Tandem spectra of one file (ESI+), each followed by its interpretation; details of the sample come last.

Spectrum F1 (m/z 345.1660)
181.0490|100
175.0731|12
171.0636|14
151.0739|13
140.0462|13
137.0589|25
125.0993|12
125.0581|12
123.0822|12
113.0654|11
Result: Formula: undetermined. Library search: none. tR 2.8 min.

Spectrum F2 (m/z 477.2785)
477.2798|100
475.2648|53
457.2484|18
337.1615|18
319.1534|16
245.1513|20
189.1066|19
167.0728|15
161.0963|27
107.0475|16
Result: Formula: undetermined. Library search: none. tR 4.4 min.

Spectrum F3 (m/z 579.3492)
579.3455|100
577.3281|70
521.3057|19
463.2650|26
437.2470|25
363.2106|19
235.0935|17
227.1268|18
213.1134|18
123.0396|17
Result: Formula: undetermined. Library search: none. tR 4.7 min.

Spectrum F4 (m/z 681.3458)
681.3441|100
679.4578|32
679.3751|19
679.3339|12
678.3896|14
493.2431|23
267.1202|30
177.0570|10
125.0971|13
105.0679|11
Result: By mass alone: 125.0971 C8H13O+. Formula: undetermined. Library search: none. tR 5.2 min.

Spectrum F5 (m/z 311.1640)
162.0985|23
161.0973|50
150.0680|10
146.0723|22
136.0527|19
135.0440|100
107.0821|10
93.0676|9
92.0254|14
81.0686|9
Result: [M+H]+ of C20H22O3; best candidate, uncertain: Avobenzone, COc1ccc(C(=O)CC(=O)c2ccc(C(C)(C)C)cc2)cc1. This scan alone may not settle the call. tR 6.0 min.
Chance of each structure for C20H22O3 [M+H]+: Avobenzone, COc1ccc(C(=O)CC(=O)c2ccc(C(C)(C)C)cc2)cc1 (0.52); none of these (0.48)

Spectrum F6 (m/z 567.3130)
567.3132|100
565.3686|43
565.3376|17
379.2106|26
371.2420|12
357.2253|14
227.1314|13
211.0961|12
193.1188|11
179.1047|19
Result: Formula: undetermined. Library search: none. tR 6.1 min.

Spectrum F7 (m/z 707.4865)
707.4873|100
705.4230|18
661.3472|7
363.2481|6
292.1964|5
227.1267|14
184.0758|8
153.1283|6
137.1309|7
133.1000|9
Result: By mass alone: 153.1283 C10H17O+. Formula: undetermined. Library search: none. tR 6.4 min.

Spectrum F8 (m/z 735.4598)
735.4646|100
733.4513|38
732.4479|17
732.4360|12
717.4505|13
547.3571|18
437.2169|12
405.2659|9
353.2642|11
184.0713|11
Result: Neutral losses: H2O to 717.4505. Formula: undetermined. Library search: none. tR 7.1 min.

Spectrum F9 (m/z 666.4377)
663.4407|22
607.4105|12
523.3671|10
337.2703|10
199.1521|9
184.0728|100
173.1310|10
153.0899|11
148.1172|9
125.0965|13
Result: Ion formula probably C33H65NO10P+. This scan alone may not settle the call. tR 7.3 min.

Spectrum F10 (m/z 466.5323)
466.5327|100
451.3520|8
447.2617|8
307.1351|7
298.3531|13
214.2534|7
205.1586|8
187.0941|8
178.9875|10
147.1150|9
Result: Ion formula probably C32H68N+. This scan alone may not settle the call. tR 7.4 min.

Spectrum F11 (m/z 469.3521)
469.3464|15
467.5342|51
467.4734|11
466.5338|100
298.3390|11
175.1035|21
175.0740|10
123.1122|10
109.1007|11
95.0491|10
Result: By mass alone: 109.1007 C8H13+. Formula: undetermined. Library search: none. tR 7.6 min.

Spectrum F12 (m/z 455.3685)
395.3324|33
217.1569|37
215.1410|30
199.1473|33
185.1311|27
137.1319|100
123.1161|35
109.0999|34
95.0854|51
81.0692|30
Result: By mass alone: 137.1319 C10H17+, 123.1161 C9H15+, 95.0854 C7H11+, 81.0692 C6H9+. Formula: undetermined. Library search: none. tR 7.8 min.

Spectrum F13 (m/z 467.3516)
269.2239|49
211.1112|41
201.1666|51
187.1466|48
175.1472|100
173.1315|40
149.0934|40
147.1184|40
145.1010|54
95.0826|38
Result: Composition C31H47O3+; not identified further. This scan alone may not settle the call. tR 7.8 min.

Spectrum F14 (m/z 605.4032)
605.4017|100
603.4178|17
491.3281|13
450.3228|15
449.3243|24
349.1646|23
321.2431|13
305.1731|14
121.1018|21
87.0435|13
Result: Fragment formulas: 449.3243 C27H45O5+, 349.1646 C19H25O6+. Ion formula probably C35H57O8+. tR 7.9 min.

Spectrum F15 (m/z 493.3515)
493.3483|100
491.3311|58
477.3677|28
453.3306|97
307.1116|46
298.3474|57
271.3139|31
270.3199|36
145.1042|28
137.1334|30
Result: By mass alone: 137.1334 C10H17+. Formula: undetermined. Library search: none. tR 7.9 min.

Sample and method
Species: Homo sapiens
Instrument: maXis
Clinical group: transplant recipients, chronic illness
Extract: methanol 100%
Time: lab visit
Material: face skin swab
Side: Left
Treatment: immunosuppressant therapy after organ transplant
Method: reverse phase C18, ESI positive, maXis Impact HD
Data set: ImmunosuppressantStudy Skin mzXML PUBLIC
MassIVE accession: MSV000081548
